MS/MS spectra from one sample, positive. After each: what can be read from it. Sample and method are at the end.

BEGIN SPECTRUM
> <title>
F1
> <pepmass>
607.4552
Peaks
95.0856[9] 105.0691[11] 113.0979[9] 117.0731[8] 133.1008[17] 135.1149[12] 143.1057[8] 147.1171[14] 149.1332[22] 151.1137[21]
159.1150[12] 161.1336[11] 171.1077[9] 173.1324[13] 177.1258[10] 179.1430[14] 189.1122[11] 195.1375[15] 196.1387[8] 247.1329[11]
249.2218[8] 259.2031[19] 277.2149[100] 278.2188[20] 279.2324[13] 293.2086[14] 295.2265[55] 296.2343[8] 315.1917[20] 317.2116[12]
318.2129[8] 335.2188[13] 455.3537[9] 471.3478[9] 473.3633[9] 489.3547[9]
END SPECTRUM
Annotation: By mass alone: 173.1324 C13H17+, 149.1332 C11H17+, 147.1171 C11H15+, 133.1008 C10H13+, 105.0691 C8H9+, 95.0856 C7H11+. Candidate ion formulas, none certain: C34H64NaO7+ (score 0.15, explains 90%). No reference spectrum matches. Retention 341 s.

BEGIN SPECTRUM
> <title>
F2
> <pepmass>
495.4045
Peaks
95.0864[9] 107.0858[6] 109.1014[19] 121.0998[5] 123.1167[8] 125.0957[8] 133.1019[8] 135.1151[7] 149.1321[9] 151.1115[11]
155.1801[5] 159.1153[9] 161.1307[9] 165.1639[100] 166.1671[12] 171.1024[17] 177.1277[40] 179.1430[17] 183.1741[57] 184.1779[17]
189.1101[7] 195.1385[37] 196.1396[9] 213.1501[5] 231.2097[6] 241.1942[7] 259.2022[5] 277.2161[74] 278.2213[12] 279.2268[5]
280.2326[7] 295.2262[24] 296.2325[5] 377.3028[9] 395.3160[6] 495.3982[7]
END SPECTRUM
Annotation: Candidate ion formulas, none certain: C30H55O5+ (score 0.76, explains 78%). Top candidate: [M+H]+ of C30H54O5. Assuming C30H55O5+: fragments: 395.3160 C24H43O4+, 377.3028 C24H41O3+, 295.2262 C18H31O3+, 277.2161 C18H29O2+, 241.1942 C18H25+, 231.2097 C17H27+, 195.1385 C12H19O2+, 183.1741 C12H23O+, 179.1430 C12H19O+, 177.1277 C12H17O+, 171.1024 C9H15O3+, 165.1639 C12H21+, 155.1801 C11H23+, 151.1115 C10H15O+, 149.1321 C11H17+, 133.1019 C10H13+, 125.0957 C8H13O+, 123.1167 C9H15+, 109.1014 C8H13+, 107.0858 C8H11+, 95.0864 C7H11+. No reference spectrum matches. Retention 341 s.

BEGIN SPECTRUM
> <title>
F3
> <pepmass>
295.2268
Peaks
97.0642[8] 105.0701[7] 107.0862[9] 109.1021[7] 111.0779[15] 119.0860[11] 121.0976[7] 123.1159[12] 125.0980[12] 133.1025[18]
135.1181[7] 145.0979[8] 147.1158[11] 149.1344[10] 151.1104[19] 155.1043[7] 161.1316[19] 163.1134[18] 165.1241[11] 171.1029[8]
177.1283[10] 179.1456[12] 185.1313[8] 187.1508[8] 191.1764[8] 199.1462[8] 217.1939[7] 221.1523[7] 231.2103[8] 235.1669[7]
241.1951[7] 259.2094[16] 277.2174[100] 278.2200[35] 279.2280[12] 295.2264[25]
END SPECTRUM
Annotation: Composition C18H31O3+; not identified further. Retention 367 s.

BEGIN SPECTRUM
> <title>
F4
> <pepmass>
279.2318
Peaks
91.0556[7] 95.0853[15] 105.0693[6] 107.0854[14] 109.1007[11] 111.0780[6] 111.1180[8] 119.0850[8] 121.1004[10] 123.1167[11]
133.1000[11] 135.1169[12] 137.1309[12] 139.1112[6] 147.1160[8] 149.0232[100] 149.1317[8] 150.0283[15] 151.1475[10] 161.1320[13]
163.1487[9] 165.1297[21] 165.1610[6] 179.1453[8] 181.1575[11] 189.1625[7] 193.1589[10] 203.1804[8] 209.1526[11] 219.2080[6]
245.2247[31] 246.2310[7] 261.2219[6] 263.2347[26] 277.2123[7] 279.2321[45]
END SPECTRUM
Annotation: Best ion formula, uncertain: C18H31O2+. Retention 370 s.

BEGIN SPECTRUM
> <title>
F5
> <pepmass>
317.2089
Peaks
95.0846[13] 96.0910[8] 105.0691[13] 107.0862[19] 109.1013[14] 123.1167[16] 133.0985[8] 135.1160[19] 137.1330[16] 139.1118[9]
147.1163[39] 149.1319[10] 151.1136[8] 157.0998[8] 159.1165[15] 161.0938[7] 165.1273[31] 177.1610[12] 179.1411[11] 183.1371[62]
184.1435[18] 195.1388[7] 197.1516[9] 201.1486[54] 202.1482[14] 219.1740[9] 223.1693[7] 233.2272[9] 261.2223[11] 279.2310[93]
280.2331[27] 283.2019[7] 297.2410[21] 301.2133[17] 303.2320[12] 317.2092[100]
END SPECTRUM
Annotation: Best ion formula, uncertain: C18H30NaO3+. Retention 371 s.
Peak formulas, by exact mass: 317.2092: C18H30NaO3+ (precursor); 233.2272: C17H29+; 223.1693: C14H23O2+; 219.1740: C15H23O+; 201.1486: C11H21O3+; 197.1516: C10H22NaO2+; 195.1388: C12H19O2+; 183.1371: C11H19O2+; 179.1411: C10H20NaO+; 165.1273: C11H17O+; 161.0938: C9H14NaO+; 159.1165: C12H15+; 149.1319: C11H17+; 147.1163: C11H15+; 139.1118: C9H15O+; 137.1330: C10H17+; 135.1160: C10H15+; 123.1167: C9H15+; 109.1013: C8H13+; 107.0862: C8H11+; 105.0691: C8H9+; 95.0846: C7H11+

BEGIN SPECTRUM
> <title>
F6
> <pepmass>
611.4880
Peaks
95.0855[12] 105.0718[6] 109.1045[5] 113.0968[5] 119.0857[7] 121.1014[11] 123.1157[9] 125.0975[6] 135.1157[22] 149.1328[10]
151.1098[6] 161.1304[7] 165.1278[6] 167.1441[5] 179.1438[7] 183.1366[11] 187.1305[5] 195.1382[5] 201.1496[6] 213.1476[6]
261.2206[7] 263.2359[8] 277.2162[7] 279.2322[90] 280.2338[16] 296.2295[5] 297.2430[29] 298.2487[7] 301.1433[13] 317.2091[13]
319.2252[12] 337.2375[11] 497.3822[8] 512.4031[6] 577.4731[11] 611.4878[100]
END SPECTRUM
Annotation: Best ion formula, uncertain: C36H67O7+. This ion alone may not settle the call. Retention 372 s.
Peak formulas, by exact mass: 611.4878: C36H67O7+ (precursor); 497.3822: C29H53O6+; 337.2375: C20H33O4+; 319.2252: C20H31O3+; 317.2091: C20H29O3+; 297.2430: C18H33O3+; 279.2322: C18H31O2+; 277.2162: C18H29O2+; 263.2359: C18H31O+; 261.2206: C18H29O+; 213.1476: C12H21O3+; 201.1496: C11H21O3+; 195.1382: C12H19O2+; 183.1366: C11H19O2+; 179.1438: C12H19O+; 165.1278: C11H17O+; 149.1328: C11H17+; 135.1157: C10H15+; 123.1157: C9H15+; 121.1014: C9H13+; 119.0857: C9H11+; 113.0968: C7H13O+; 95.0855: C7H11+

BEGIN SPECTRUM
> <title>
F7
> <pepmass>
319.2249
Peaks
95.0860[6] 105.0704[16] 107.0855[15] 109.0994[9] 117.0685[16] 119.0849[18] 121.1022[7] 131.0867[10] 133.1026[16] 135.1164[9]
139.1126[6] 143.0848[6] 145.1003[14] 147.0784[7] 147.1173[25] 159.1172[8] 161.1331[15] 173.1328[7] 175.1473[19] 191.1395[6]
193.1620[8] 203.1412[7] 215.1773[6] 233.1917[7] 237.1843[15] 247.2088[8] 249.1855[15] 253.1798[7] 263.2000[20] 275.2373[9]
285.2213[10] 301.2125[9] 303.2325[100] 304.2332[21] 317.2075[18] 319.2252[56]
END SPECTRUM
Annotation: Best ion formula, uncertain: C20H31O3+. This ion alone may not settle the call. Retention 374 s.

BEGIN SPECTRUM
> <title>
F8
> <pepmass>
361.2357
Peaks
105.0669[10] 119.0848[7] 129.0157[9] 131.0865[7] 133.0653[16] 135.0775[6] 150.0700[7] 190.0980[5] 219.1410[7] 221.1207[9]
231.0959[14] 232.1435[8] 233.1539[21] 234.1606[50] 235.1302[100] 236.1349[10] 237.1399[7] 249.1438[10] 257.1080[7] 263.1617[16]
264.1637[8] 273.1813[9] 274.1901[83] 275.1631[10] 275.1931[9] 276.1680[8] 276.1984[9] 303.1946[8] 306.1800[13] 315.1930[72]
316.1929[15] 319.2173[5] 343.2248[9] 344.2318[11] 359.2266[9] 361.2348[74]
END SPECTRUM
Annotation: C20H34NaO4+; most likely C20H34O4 as [M+Na]+. No structure assigned. This scan alone may not settle the call. Retention 375 s.
Peak formulas, by exact mass: 361.2348: C20H34NaO4+ (precursor); 344.2318: C20H33NaO3+•; 343.2248: C20H32NaO3+; 315.1930: C18H28NaO3+; 273.1813: C16H26NaO2+; 263.1617: C14H24NaO3+; 235.1302: C12H20NaO3+; 234.1606: C15H22O2+•; 233.1539: C15H21O2+; 135.0775: C7H12NaO+; 133.0653: C9H9O+; 131.0865: C10H11+; 129.0157: C3H6NaO4+; 119.0848: C9H11+

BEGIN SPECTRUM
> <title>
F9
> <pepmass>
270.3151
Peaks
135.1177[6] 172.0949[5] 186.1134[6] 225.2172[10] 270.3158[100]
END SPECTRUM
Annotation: Best ion formula, uncertain: C18H40N+. Retention 399 s.

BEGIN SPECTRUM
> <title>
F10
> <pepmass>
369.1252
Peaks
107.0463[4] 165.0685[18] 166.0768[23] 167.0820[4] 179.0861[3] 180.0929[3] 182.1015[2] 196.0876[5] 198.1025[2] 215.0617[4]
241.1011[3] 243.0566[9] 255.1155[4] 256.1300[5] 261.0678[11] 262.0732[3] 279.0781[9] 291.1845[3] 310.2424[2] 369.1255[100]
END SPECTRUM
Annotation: C21H22O4P+; most likely C21H21O4P as [M+H]+. No structure assigned. Retention 417 s.
Chance of each structure for C21H21O4P [M+H]+: Tri-o-tolyl phosphate, Cc1ccccc1OP(=O)(Oc1ccccc1C)Oc1ccccc1C, p=0.21; Tris(4-methylphenyl) phosphate, Cc1ccc(OP(=O)(Oc2ccc(C)cc2)Oc2ccc(C)cc2)cc1, p=0.15; Tri-m-Tolyl Phosphate, Cc1cccc(OP(=O)(Oc2cccc(C)c2)Oc2cccc(C)c2)c1, p=0.11; Cc1ccc(OP(=O)(Oc2cccc(C)c2)Oc2cccc(C)c2)cc1, p=0.03; other, p=0.50
Peak formulas, by exact mass: 369.1255: C21H22O4P+ (precursor); 279.0781: C14H16O4P+; 261.0678: C14H14O3P+; 241.1011: C19H13+; 196.0876: C14H12O+•; 180.0929: C14H12+•; 179.0861: C14H11+; 166.0768: C13H10+•; 165.0685: C6H14O3P+

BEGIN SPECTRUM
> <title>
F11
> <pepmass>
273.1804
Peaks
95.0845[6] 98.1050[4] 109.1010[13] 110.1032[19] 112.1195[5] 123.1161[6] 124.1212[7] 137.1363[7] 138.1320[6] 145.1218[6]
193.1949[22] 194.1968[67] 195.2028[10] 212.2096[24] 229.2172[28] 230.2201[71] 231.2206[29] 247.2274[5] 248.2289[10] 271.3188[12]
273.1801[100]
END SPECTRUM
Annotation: By mass alone: 123.1161 C9H15+, 109.1010 C8H13+. Formula: undetermined. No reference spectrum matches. Retention 429 s.

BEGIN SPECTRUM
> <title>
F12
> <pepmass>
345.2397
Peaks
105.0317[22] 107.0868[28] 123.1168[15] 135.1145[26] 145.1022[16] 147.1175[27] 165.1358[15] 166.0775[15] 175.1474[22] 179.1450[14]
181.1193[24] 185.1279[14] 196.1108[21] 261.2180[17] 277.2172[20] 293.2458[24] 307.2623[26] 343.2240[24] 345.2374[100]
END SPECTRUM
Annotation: Best ion formula, uncertain: C20H34NaO3+. Retention 442 s.
Peak formulas, by exact mass: 345.2374: C20H34NaO3+ (precursor); 277.2172: C18H29O2+; 261.2180: C16H30NaO+; 181.1193: C9H18NaO2+; 175.1474: C13H19+; 147.1175: C11H15+; 145.1022: C11H13+; 123.1168: C9H15+; 105.0317: C5H6NaO+

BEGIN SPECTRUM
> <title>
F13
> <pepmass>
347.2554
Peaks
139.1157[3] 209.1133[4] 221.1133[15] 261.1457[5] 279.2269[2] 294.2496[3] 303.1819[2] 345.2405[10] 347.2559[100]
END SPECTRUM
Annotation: Tentatively CC(CCC1C(C)(O)CCC2C(C)(C)CCCC21C)CC(=O)O or a related isomer (C20H36O3, [M+Na]+). This ion alone may not settle the call. Retention 442 s.
Peak formulas, by exact mass: 347.2559: C20H36NaO3+ (precursor); 261.1457: C14H22NaO3+; 221.1133: C11H18NaO3+; 209.1133: C10H18NaO3+

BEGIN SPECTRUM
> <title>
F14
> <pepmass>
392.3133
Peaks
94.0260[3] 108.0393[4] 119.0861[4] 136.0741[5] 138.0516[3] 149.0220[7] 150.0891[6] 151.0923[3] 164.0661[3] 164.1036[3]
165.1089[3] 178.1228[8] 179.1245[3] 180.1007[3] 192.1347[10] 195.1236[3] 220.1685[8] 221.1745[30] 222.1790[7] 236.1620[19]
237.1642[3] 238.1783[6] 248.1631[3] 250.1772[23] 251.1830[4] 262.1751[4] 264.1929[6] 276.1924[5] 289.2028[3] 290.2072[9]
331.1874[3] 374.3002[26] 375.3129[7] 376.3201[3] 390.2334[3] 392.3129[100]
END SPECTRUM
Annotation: By mass alone: 119.0861 C9H11+. Candidate ion formulas, none certain: C22H43NNaO3+ (score 0.13, explains 81%). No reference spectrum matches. Retention 444 s.

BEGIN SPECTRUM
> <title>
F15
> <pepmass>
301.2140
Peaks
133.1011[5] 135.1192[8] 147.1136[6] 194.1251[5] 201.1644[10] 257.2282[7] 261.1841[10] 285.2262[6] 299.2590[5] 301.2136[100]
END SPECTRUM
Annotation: Best ion formula, uncertain: C18H30NaO2+. Retention 447 s.

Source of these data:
Organism: Cyanobacteria
Instrument: maXis
Study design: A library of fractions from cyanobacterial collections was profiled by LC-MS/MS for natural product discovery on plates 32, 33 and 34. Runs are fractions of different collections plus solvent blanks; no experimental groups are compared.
Title: Cyanobacteria Plate 32 33 34
